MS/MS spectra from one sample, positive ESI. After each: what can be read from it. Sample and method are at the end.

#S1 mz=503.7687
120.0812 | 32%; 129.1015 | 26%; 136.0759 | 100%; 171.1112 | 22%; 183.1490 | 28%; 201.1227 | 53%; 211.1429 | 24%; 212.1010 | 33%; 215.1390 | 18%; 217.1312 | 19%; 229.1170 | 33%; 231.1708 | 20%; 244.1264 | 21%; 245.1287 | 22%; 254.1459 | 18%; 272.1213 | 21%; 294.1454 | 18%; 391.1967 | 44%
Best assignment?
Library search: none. No confident formula. Small ions: 136.0759 C8H10NO+, 120.0812 C8H10N+. Commonly read as 136.0759 (tyrosine immonium), 120.0812 (phenylalanine immonium), though other structures fit. RT 207 s.

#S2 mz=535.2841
86.0982 | 45%; 102.0573 | 15%; 110.0716 | 36% C5H8N3+; 120.0816 | 100% C8H10N+; 129.1017 | 30% C6H13N2O+; 130.0501 | 34% C5H8NO3+; 132.1019 | 17% C6H14NO2+; 136.0764 | 45% C8H10NO+; 143.1198 | 16%; 147.0762 | 79% C5H11N2O3+; 147.1123 | 22% C6H15N2O2+; 159.0895 | 24%; 187.1422 | 18%; 211.1409 | 17% C6H19N4O4+; 242.1493 | 22% C11H20N3O3+; 249.1255 | 23% C16H15N3+•; 277.1147 | 20% C9H17N4O6+; 294.1430 | 26%
What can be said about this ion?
Likely formula C25H38N6O7 ([M+H]+, ion C25H39N6O7+). Confidence 0.73. RT 207 s.

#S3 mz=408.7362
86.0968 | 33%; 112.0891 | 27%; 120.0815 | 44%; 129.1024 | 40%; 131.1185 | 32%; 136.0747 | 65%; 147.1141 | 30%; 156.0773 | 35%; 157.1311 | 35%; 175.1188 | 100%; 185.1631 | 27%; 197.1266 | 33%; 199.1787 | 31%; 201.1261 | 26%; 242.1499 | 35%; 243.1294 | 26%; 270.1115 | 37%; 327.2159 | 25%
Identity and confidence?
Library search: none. No confident formula. Small ions: 131.1185 C6H15N2O+, 120.0815 C8H10N+, 86.0968 C5H12N+. Commonly read as 120.0815 (phenylalanine immonium), 86.0968 (leucine or isoleucine immonium), though other structures fit. RT 207 s.

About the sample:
Species: Mus musculus
MS platform: maXis 4G
Preparation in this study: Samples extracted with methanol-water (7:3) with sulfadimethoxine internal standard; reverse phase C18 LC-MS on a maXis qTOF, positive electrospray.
This injection: material: ileum; treatment: vehicle; extract: methanol-water (7:3)
Study: Bile acids gavage experiment
Accession: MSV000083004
